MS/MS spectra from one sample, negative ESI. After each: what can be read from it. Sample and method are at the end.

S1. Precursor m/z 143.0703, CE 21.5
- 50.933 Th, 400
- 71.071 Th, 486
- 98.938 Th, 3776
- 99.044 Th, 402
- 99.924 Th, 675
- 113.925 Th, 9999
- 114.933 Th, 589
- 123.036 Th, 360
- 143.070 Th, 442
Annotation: Likely inorganic or metal-containing ion. Confidence 0.80. The spectrum may be mixed. Eluted at 2.2 min.

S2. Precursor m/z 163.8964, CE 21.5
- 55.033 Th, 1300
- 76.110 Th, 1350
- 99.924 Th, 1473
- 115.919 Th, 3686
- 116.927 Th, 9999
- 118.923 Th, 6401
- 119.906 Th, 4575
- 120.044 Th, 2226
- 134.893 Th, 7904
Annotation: Likely inorganic or metal-containing ion. Confidence 0.80. Eluted at 2.2 min.

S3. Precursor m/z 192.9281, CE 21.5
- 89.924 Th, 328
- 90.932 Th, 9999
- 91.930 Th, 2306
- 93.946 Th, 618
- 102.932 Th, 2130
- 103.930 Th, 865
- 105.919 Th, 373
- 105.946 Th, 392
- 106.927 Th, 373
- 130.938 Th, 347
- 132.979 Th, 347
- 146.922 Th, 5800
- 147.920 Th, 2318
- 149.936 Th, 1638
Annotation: Likely inorganic or metal-containing ion. Confidence 0.80. Eluted at 2.2 min.

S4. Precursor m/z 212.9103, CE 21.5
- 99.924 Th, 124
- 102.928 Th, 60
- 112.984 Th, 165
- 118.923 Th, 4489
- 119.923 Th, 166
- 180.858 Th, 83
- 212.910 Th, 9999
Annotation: Likely inorganic or metal-containing ion. Confidence 0.80. Eluted at 2.2 min.

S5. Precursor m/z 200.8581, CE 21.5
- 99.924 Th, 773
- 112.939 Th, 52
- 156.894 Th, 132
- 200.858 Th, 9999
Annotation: Likely inorganic or metal-containing ion. A better scan would help confirm this. Confidence 0.78. Eluted at 2.2 min.

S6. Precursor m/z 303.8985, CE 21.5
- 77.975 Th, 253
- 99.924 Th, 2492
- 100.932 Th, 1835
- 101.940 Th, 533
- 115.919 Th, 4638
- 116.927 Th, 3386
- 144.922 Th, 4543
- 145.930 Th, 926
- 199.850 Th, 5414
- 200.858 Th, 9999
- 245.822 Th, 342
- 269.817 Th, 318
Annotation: Likely inorganic or metal-containing ion. Confidence 0.80. Eluted at 2.2 min.

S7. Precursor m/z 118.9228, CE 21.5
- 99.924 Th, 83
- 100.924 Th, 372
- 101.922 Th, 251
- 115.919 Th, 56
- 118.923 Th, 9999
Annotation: Likely inorganic or metal-containing ion. Confidence 0.80. Eluted at 2.2 min.

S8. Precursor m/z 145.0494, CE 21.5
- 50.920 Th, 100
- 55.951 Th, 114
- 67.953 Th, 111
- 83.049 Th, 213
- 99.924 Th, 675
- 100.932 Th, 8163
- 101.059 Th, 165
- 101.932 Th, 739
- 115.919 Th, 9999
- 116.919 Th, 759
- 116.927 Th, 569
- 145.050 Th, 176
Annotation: Likely inorganic or metal-containing ion. Confidence 0.80. The spectrum may be mixed. Eluted at 2.2 min.

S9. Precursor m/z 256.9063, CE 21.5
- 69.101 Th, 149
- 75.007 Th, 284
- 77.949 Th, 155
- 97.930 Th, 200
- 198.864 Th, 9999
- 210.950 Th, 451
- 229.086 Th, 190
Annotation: Likely inorganic or metal-containing ion. A better scan would help confirm this. Confidence 0.78. Eluted at 2.2 min.

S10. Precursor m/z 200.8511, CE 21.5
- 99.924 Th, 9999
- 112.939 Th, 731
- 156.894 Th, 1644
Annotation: Likely inorganic or metal-containing ion. A better scan would help confirm this. Confidence 0.78. The spectrum may be mixed. Eluted at 2.2 min.

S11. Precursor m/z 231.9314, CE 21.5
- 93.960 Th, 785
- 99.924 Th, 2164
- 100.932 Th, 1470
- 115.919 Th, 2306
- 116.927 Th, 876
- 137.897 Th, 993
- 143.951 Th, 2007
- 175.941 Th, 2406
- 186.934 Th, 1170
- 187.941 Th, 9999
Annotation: Likely inorganic or metal-containing ion. Confidence 0.80. Eluted at 2.2 min.

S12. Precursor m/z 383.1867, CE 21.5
- 52.999 Th, 514
- 58.905 Th, 428
- 108.020 Th, 7416
- 120.020 Th, 661
- 170.910 Th, 534
- 214.774 Th, 533
- 219.175 Th, 9999 (C15H23O-)
- 264.257 Th, 539
- 269.705 Th, 574
Annotation: Best ion formula, uncertain: C23H27O5-. Confidence 0.78. Eluted at 2.2 min.

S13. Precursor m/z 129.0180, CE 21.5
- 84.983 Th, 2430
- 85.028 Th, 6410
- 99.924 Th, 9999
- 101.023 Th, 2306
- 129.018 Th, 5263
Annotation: Likely inorganic or metal-containing ion. Confidence 0.80. The spectrum may be mixed. Eluted at 2.2 min.

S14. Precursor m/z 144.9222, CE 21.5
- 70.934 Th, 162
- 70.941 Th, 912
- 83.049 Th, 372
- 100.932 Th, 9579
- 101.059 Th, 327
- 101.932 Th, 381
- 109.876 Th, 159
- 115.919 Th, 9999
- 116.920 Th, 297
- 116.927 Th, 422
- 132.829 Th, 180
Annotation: Likely inorganic or metal-containing ion. Confidence 0.80. Eluted at 2.2 min.

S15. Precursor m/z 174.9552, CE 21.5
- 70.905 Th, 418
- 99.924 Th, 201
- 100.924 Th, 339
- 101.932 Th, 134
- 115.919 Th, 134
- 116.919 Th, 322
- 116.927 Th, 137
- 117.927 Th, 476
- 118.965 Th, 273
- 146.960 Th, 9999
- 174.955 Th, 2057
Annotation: Likely inorganic or metal-containing ion. Confidence 0.80. Eluted at 2.2 min.

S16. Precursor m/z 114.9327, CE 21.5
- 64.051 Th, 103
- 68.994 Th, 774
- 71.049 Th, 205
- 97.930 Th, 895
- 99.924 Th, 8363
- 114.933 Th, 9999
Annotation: Likely inorganic or metal-containing ion. A better scan would help confirm this. Confidence 0.78. Eluted at 2.2 min.

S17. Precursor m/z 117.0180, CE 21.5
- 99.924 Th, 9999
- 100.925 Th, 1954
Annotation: Likely inorganic or metal-containing ion. A better scan would help confirm this. Confidence 0.78. The spectrum may be mixed. Eluted at 2.2 min.

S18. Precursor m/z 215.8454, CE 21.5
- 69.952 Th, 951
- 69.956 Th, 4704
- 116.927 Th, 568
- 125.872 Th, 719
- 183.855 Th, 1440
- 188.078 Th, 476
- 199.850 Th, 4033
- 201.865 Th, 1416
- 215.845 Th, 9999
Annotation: Likely inorganic or metal-containing ion. Confidence 0.80. Eluted at 2.2 min.

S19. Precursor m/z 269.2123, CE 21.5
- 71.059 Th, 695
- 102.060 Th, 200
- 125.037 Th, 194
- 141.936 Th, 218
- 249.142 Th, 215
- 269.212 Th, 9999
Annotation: Best ion formula, uncertain: C16H29O3-. A better scan would help confirm this. Eluted at 2.2 min.

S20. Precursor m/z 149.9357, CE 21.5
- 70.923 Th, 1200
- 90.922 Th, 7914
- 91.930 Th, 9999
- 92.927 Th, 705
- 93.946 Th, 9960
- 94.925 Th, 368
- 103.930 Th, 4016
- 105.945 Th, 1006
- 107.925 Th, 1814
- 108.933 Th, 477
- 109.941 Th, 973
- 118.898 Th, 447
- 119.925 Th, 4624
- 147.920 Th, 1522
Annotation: Likely inorganic or metal-containing ion. Confidence 0.80. Eluted at 2.2 min.

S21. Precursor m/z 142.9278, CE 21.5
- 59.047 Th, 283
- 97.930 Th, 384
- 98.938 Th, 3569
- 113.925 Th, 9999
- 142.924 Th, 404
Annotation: Likely inorganic or metal-containing ion. A better scan would help confirm this. Confidence 0.78. Eluted at 2.2 min.

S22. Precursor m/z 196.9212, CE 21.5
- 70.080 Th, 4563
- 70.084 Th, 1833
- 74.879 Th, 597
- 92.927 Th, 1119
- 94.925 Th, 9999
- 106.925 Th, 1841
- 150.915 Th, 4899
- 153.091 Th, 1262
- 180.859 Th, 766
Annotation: Likely inorganic or metal-containing ion. Confidence 0.80. Eluted at 2.3 min.

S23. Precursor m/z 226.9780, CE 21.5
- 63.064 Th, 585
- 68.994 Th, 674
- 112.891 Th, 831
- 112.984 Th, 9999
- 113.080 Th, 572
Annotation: Likely inorganic or metal-containing ion. Confidence 0.65. Eluted at 2.3 min.

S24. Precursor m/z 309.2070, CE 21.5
- 99.007 Th, 1323
- 127.004 Th, 910 (C5H3O4-)
- 137.096 Th, 1180
- 155.106 Th, 1204
- 158.974 Th, 1265
- 171.101 Th, 2251
- 179.063 Th, 1009
- 209.119 Th, 1169 (C12H17O3-)
- 265.217 Th, 1359 (C17H29O2-)
- 291.196 Th, 6952 (C18H27O3-)
- 309.207 Th, 9999 (C18H29O4- precursor)
Annotation: Likely formula C18H30O4 ([M-H]-, ion C18H29O4-). A better scan would help confirm this. Confidence 0.89. Eluted at 2.3 min.

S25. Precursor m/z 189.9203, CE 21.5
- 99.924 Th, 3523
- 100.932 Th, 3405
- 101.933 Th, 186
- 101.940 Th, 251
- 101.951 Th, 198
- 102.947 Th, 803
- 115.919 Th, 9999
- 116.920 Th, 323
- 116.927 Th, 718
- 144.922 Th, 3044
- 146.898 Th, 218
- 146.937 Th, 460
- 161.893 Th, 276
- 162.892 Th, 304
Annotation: Likely inorganic or metal-containing ion. Confidence 0.80. Eluted at 2.3 min.

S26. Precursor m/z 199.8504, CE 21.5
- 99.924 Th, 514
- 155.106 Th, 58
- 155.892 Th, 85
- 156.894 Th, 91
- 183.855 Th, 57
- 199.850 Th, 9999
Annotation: Likely inorganic or metal-containing ion. Confidence 0.80. Eluted at 2.3 min.

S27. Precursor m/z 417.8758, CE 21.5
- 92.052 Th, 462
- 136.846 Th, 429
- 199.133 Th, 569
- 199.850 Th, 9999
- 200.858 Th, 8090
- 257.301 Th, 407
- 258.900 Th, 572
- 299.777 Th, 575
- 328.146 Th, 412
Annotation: Likely inorganic or metal-containing ion. Confidence 0.80. Eluted at 2.3 min.

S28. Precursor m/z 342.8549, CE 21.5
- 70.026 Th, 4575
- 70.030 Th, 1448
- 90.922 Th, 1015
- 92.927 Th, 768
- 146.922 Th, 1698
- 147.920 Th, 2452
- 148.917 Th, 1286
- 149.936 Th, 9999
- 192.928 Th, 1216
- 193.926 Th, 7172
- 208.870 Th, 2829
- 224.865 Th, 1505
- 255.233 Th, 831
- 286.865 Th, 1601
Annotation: Likely inorganic or metal-containing ion. Confidence 0.80. Eluted at 2.3 min.

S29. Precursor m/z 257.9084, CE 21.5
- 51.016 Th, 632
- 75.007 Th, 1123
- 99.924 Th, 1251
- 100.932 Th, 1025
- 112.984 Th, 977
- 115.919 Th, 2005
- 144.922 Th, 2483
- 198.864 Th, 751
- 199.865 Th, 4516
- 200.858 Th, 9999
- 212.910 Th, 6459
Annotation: Likely inorganic or metal-containing ion. Confidence 0.80. Eluted at 2.3 min.

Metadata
Organism or sample type: Solanum lycopersicum
Acquired on: Thermo Q Exactive Plus Orbitrap
Run details: treatment: hypoxia (48 h waterlogging); method: C30 reversed phase, negative mode; material: roots; strain: Moneymaker; extract: isopropanol/chloroform/methanol lipid extraction; chromatography: Reversed phase; Thermo Accucore C30 (150 x 2.1mm,2.6um)
Title: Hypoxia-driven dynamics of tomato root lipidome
